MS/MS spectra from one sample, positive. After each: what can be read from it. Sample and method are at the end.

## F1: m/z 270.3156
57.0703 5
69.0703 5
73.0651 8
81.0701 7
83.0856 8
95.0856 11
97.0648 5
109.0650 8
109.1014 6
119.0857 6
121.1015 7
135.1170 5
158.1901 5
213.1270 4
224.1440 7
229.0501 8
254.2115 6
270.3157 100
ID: Tentative composition C18H40N+. Elutes at 4.9 min.

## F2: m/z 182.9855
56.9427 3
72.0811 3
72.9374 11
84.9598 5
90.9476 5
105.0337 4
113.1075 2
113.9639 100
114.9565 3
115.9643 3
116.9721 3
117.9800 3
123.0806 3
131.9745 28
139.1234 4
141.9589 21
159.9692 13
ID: Likely inorganic or metal-containing ion. Elutes at 4.9 min.

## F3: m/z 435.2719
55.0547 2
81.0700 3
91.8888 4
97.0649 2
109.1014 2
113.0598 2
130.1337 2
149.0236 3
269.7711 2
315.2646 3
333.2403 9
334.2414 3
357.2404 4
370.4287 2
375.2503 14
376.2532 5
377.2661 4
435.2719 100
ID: Tentative composition C23H40NaO6+. Elutes at 4.9 min.
Peak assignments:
  m/z 55.0547 C4H7+
  m/z 81.0700 C6H9+
  m/z 97.0649 C6H9O+
  m/z 109.1014 C8H13+
  m/z 113.0598 C6H9O2+
  m/z 149.0236 C8H5O3+
  m/z 333.2403 C19H34NaO3+
  m/z 357.2404 C21H34NaO3+ (loss of C2H6O3)
  m/z 375.2503 C21H36NaO4+ (loss of C2H4O2)
  m/z 377.2661 C21H38NaO4+ (loss of C2H2O2)
  m/z 435.2719 C23H40NaO6+ (precursor)
Candidates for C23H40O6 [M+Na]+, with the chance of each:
  COC1CCC(C)(OC(C)=O)C2OC(CC1(C)O)C1C2C(C(C)C)CCC1(C)O: 15%
  not listed: 85%

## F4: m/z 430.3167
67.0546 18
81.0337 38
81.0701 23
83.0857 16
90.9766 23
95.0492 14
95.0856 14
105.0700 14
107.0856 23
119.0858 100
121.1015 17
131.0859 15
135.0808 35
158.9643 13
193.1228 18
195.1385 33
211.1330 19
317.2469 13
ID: Tentative composition C23H44NO6+. Elutes at 4.9 min.
Peak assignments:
  m/z 67.0546 C5H7+
  m/z 81.0337 C5H5O+
  m/z 81.0701 C6H9+
  m/z 83.0857 C6H11+
  m/z 95.0492 C6H7O+
  m/z 95.0856 C7H11+
  m/z 105.0700 C8H9+
  m/z 107.0856 C8H11+
  m/z 119.0858 C9H11+
  m/z 121.1015 C9H13+
  m/z 131.0859 C10H11+
  m/z 135.0808 C9H11O+
  m/z 193.1228 C12H17O2+
  m/z 195.1385 C12H19O2+
  m/z 211.1330 C12H19O3+

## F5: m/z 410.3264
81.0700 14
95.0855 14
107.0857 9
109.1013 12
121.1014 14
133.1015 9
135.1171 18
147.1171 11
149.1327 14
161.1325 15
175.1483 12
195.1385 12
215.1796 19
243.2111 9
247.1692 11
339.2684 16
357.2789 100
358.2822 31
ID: [M+NH4]+ of C24H40O4; probably Deoxycholic acid, CC(CCC(=O)O)C1CCC2C3CCC4CC(O)CCC4(C)C3CC(O)C12C or a near isomer. Class: Steroids and steroid derivatives. Elutes at 4.9 min.
Peak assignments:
  m/z 81.0700 C6H9+
  m/z 95.0855 C7H11+
  m/z 107.0857 C8H11+
  m/z 109.1013 C8H13+
  m/z 121.1014 C9H13+
  m/z 133.1015 C10H13+
  m/z 135.1171 C10H15+
  m/z 147.1171 C11H15+
  m/z 149.1327 C11H17+
  m/z 161.1325 C12H17+
  m/z 175.1483 C13H19+
  m/z 195.1385 C12H19O2+
  m/z 215.1796 C16H23+
  m/z 339.2684 C24H35O+ (loss of H9NO3)
  m/z 357.2789 C24H37O2+ (loss of 2 H2O + NH3)
Candidates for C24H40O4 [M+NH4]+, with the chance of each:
  Deoxycholic acid, CC(CCC(=O)O)C1CCC2C3CCC4CC(O)CCC4(C)C3CC(O)C12C: 41%
  Hyodeoxycholic acid, CC(CCC(=O)O)C1CCC2C3CC(O)C4CC(O)CCC4(C)C3CCC12C: 8%
  ChenoDeoxyCholic acid, CC(CCC(=O)O)C1CCC2C3C(O)CC4CC(O)CCC4(C)C3CCC12C: 8%
  CC(CCC(=O)O)C1CCC2C3CCC4CC(O)CCC4(C)C3C(O)CC12C: 4%
  11beta,12beta-Dihydroxy-5beta-cholan-24-oic Acid, CC(CCC(=O)O)C1CCC2C3CCC4CCCCC4(C)C3C(O)C(O)C12C: 4%
  not listed: 35%

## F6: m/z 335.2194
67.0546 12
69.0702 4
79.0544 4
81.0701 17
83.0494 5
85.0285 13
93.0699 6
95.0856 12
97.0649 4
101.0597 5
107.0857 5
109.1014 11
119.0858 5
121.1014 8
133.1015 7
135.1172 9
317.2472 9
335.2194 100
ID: Ion C18H32NaO4+, likely [M+Na]+ of C18H32O4; structure open. Elutes at 4.9 min.
Peak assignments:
  m/z 67.0546 C5H7+
  m/z 69.0702 C5H9+
  m/z 79.0544 C6H7+
  m/z 81.0701 C6H9+
  m/z 83.0494 C5H7O+
  m/z 85.0285 C4H5O2+
  m/z 93.0699 C7H9+
  m/z 95.0856 C7H11+
  m/z 97.0649 C6H9O+
  m/z 101.0597 C5H9O2+
  m/z 107.0857 C8H11+
  m/z 109.1014 C8H13+
  m/z 119.0858 C9H11+
  m/z 121.1014 C9H13+
  m/z 133.1015 C10H13+
  m/z 135.1172 C10H15+
  m/z 335.2194 C18H32NaO4+ (precursor)

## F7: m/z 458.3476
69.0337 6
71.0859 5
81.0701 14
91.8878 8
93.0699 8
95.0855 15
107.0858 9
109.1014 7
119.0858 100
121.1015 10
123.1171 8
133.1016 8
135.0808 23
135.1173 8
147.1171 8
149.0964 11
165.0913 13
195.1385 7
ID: Ion C25H48NO6+, likely [M+NH4]+ of C25H44O6; structure open. This spectrum alone may not be enough to confirm it. Elutes at 4.9 min.
Peak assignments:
  m/z 69.0337 C4H5O+
  m/z 71.0859 C5H11+
  m/z 81.0701 C6H9+
  m/z 93.0699 C7H9+
  m/z 95.0855 C7H11+
  m/z 107.0858 C8H11+
  m/z 109.1014 C8H13+
  m/z 119.0858 C9H11+
  m/z 121.1015 C9H13+
  m/z 123.1171 C9H15+
  m/z 133.1016 C10H13+
  m/z 135.0808 C9H11O+
  m/z 135.1173 C10H15+
  m/z 147.1171 C11H15+
  m/z 149.0964 C10H13O+
  m/z 165.0913 C10H13O2+
  m/z 195.1385 C12H19O2+
Candidates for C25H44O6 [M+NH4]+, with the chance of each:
  CCCCCCC(C)(C)c1ccc(OCCOCCOCCOCCOCCO)cc1: 14%
  CCCCCCCCCc1ccc(OCCOCCOCCOCCOCCO)cc1: 11%
  not listed: 75%

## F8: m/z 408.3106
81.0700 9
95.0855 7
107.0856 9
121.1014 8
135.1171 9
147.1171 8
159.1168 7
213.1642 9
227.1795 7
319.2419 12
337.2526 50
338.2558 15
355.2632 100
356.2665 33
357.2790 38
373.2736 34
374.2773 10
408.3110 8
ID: Tentatively 7alpha-hydroxy-3-oxo-5beta-cholan-24-oate, CC(CCC(=O)O)C1CCC2C3C(O)CC4CC(=O)CCC4(C)C3CCC12C or a related isomer (C24H38O4, [M+NH4]+). Class: Steroids and steroid derivatives. Elutes at 5.0 min.
Peak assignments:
  m/z 81.0700 C6H9+
  m/z 95.0855 C7H11+
  m/z 107.0856 C8H11+
  m/z 121.1014 C9H13+
  m/z 135.1171 C10H15+
  m/z 147.1171 C11H15+
  m/z 159.1168 C12H15+
  m/z 213.1642 C16H21+
  m/z 319.2419 C24H31+ (loss of H11NO4)
  m/z 337.2526 C24H33O+ (loss of H9NO3)
  m/z 355.2632 C24H35O2+ (loss of 2 H2O + NH3)
  m/z 373.2736 C24H37O3+ (loss of H2O + NH3)
  m/z 408.3110 C24H42NO4+ (precursor)
Candidates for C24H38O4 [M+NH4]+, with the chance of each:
  7alpha-hydroxy-3-oxo-5beta-cholan-24-oate, CC(CCC(=O)O)C1CCC2C3C(O)CC4CC(=O)CCC4(C)C3CCC12C: 42%
  12alpha-hydroxy-3-oxo-5beta-cholan-24-oate, CC(CCC(=O)O)C1CCC2C3CCC4CC(=O)CCC4(C)C3CC(O)C12C: 24%
  3beta-Hydroxy-11-oxo-5beta-cholan-24-oic Acid, CC(CCC(=O)O)C1CCC2C3CCC4CC(O)CCC4(C)C3C(=O)CC12C: 6%
  CC(CCC(=O)O)C1CCC2C3CC(=O)C4CC(O)CCC4(C)C3CCC12C: 5%
  not listed: 23%

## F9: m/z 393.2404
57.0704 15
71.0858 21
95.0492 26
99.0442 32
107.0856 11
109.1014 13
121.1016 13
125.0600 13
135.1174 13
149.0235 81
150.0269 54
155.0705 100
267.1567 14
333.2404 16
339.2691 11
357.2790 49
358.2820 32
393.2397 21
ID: Tentative composition C21H38KO4+. Another ion of the same compound would help confirm this. Elutes at 5.0 min.

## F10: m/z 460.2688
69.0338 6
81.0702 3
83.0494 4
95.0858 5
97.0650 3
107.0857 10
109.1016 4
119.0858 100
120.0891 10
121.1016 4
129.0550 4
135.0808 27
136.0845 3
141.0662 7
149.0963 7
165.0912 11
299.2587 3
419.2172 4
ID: Tentative composition C26H38NO6+. This scan alone may not settle the call. Elutes at 5.0 min.
Peak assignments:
  m/z 69.0338 C4H5O+
  m/z 83.0494 C5H7O+
  m/z 95.0858 C7H11+
  m/z 107.0857 C8H11+
  m/z 119.0858 C9H11+
  m/z 121.1016 C9H13+
  m/z 135.0808 C9H11O+
  m/z 149.0963 C10H13O+
  m/z 165.0912 C10H13O2+

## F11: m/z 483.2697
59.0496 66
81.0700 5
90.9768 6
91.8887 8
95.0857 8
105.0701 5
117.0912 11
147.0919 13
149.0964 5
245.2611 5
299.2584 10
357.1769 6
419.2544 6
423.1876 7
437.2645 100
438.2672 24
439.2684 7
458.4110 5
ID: Losses from the precursor: CH2O2 to 437.2645. Formula candidates: C24H39N2O8+ (score 0.80, explains 67%). If C24H39N2O8+: main product ions: 437.2645 C23H37N2O6+, 419.2544 C23H35N2O5+, 299.2584 C18H35O3+, 149.0964 C10H13O+, 147.0919 C9H11N2+, 117.0912 C6H13O2+, 105.0701 C8H9+, 95.0857 C7H11+, 81.0700 C6H9+, 59.0496 C3H7O+. Elutes at 5.0 min.

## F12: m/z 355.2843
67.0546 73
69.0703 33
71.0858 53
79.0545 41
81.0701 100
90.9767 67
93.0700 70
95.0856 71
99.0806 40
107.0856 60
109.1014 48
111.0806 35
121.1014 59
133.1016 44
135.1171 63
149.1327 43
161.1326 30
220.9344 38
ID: Ion C21H39O4+, likely [M+H]+ of C21H38O4; structure open. Elutes at 5.0 min.
Peak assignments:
  m/z 67.0546 C5H7+
  m/z 69.0703 C5H9+
  m/z 71.0858 C5H11+
  m/z 79.0545 C6H7+
  m/z 81.0701 C6H9+
  m/z 93.0700 C7H9+
  m/z 95.0856 C7H11+
  m/z 99.0806 C6H11O+
  m/z 107.0856 C8H11+
  m/z 109.1014 C8H13+
  m/z 111.0806 C7H11O+
  m/z 121.1014 C9H13+
  m/z 133.1016 C10H13+
  m/z 135.1171 C10H15+
  m/z 149.1327 C11H17+
  m/z 161.1326 C12H17+

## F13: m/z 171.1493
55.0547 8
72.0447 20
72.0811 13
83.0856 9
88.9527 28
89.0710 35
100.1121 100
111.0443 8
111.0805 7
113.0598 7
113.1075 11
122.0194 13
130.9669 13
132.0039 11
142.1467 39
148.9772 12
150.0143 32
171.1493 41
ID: Ion C9H19N2O+, likely [M+H]+ of C9H18N2O; structure open. Elutes at 5.1 min.
Peak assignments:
  m/z 55.0547 C4H7+
  m/z 72.0447 C3H6NO+ (loss of C6H13N)
  m/z 72.0811 C4H10N+ (loss of C5H9NO)
  m/z 83.0856 C6H11+ (loss of C3H8N2O)
  m/z 89.0710 C3H9N2O+ (loss of C6H10)
  m/z 100.1121 C6H14N+ (loss of C3H5NO)
  m/z 111.0805 C7H11O+ (loss of C2H8N2)
  m/z 113.1075 C6H13N2+ (loss of C3H6O)
  m/z 171.1493 C9H19N2O+ (precursor)

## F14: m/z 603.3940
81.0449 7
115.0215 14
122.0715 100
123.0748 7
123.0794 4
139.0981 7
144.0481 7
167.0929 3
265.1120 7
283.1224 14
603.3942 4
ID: Small ions: 139.0981 C6H11N4+, 122.0715 C6H8N3+, 81.0449 C4H5N2+. Elutes at 5.1 min.

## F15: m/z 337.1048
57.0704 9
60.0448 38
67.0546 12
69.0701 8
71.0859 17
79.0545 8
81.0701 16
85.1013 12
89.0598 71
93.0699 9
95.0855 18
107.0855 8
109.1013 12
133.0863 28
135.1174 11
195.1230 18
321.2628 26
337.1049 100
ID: Likely Diethylene glycol dibenzoate, O=C(OCCOCCOC(=O)c1ccccc1)c1ccccc1 (C18H18O5, [M+Na]+). Another ion of the same compound would help confirm this. Elutes at 5.1 min.
Peak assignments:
  m/z 57.0704 C4H9+
  m/z 67.0546 C5H7+
  m/z 69.0701 C5H9+
  m/z 71.0859 C5H11+
  m/z 79.0545 C6H7+ (*c1ccccc1)
  m/z 81.0701 C6H9+
  m/z 85.1013 C6H13+
  m/z 93.0699 C7H9+
  m/z 95.0855 C7H11+
  m/z 107.0855 C8H11+
  m/z 109.1013 C8H13+
  m/z 135.1174 C10H15+
  m/z 337.1049 C18H18NaO5+ (precursor)

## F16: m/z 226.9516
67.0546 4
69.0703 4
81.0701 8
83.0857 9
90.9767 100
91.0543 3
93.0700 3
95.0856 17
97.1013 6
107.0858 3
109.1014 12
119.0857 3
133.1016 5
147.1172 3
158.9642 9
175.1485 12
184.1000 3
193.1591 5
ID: Probably not a sample metabolite as such: salt cluster ion, C3HO4F3Na3+. Elutes at 5.1 min.

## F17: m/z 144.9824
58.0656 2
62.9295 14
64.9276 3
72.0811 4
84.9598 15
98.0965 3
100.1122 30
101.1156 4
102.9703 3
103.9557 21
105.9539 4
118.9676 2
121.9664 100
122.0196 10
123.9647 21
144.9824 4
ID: Likely inorganic or metal-containing ion. Elutes at 5.1 min.

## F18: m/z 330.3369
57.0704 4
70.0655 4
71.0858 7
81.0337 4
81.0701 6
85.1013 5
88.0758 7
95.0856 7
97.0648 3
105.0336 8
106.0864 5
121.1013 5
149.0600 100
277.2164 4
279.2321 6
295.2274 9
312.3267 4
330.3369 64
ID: Ion C20H44NO2+, likely [M+NH4]+ of C20H40O2; structure open. Elutes at 5.1 min.

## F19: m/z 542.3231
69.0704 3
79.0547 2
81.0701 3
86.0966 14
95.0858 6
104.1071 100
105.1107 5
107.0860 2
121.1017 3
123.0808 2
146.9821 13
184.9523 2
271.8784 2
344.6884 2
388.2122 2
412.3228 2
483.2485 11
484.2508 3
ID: Ion C26H50NNaO7P+, likely [M+Na]+ of C26H50NO7P; structure open. Class: Glycerophospholipids. Elutes at 5.1 min.
Peak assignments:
  m/z 86.0966 C5H12N+
  m/z 95.0858 C7H11+
  m/z 104.1071 C5H14NO+
  m/z 146.9821 C2H5NaO4P+
  m/z 483.2485 C23H41NaO7P+ (loss of C3H9N)

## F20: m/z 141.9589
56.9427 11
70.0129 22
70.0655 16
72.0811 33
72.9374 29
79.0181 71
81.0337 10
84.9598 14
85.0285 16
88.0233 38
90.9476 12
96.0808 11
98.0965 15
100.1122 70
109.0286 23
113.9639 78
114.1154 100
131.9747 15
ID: Likely inorganic or metal-containing ion. This scan alone may not settle the call. Elutes at 5.1 min.

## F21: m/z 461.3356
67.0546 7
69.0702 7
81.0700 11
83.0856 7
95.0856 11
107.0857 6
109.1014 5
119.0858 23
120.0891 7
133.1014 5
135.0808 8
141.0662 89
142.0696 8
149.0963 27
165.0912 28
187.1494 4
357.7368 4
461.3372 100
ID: Tentative composition C27H45N2O4+. Elutes at 5.1 min.
Peak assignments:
  m/z 67.0546 C5H7+
  m/z 69.0702 C5H9+
  m/z 81.0700 C6H9+
  m/z 83.0856 C6H11+
  m/z 95.0856 C7H11+
  m/z 107.0857 C8H11+
  m/z 109.1014 C8H13+
  m/z 119.0858 C9H11+
  m/z 133.1014 C10H13+
  m/z 135.0808 C9H11O+
  m/z 141.0662 C6H9N2O2+
  m/z 149.0963 C10H13O+
  m/z 165.0912 C10H13O2+
  m/z 187.1494 C14H19+
  m/z 461.3372 C27H45N2O4+ (precursor)

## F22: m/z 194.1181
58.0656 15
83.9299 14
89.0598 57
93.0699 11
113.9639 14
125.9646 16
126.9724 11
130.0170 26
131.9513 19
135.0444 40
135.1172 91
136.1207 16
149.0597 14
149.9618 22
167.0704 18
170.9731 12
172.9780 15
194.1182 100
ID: Tentative composition C11H16NO2+. This scan alone may not settle the call. Elutes at 5.1 min.
Peak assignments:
  m/z 58.0656 C3H8N+
  m/z 93.0699 C7H9+
  m/z 135.0444 C8H7O2+ (loss of C3H9N)
  m/z 135.1172 C10H15+ (loss of CHNO2)
  m/z 149.0597 C9H9O2+ (loss of C2H7N)
  m/z 194.1182 C11H16NO2+ (precursor)
Candidates, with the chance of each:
  (3-carboxyphenyl)methyl-trimethylazanium, C[N+](C)(C)Cc1cccc(C(=O)O)c1 as [M]+: 24%
  (4-carboxyphenyl)methyl-trimethylazanium, C[N+](C)(C)Cc1ccc(C(=O)O)cc1 as [M]+: 13%
  1,3-Benzodioxolylbutanamine, CCC(N)Cc1ccc2c(c1)OCO2 as [M+H]+: 5%
  not listed: 58%

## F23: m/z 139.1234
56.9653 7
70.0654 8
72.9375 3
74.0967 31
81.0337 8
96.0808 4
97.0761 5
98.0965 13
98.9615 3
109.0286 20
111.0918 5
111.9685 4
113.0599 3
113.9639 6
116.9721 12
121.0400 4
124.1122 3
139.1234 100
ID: Tentative composition C8H15N2+. This scan alone may not settle the call. Elutes at 5.1 min.

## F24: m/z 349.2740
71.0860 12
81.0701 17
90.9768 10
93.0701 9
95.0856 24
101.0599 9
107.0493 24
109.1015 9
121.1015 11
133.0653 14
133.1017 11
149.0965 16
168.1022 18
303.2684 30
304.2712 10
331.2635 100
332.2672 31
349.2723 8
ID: Ion C22H37O3+, likely [M+H]+ of C22H36O3; structure open. Elutes at 5.1 min.
Peak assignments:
  m/z 71.0860 C5H11+
  m/z 81.0701 C6H9+
  m/z 93.0701 C7H9+
  m/z 95.0856 C7H11+
  m/z 101.0599 C5H9O2+
  m/z 107.0493 C7H7O+
  m/z 109.1015 C8H13+
  m/z 121.1015 C9H13+
  m/z 133.0653 C9H9O+
  m/z 133.1017 C10H13+
  m/z 149.0965 C10H13O+
  m/z 303.2684 C21H35O+ (loss of CH2O2)
  m/z 331.2635 C22H35O2+ (loss of H2O)
  m/z 349.2723 C22H37O3+ (precursor)

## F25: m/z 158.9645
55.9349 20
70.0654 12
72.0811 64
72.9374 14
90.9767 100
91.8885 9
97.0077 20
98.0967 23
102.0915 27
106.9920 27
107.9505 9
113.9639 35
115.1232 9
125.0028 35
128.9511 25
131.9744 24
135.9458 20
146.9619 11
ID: Likely inorganic or metal-containing ion. This scan alone may not settle the call. Elutes at 5.1 min.

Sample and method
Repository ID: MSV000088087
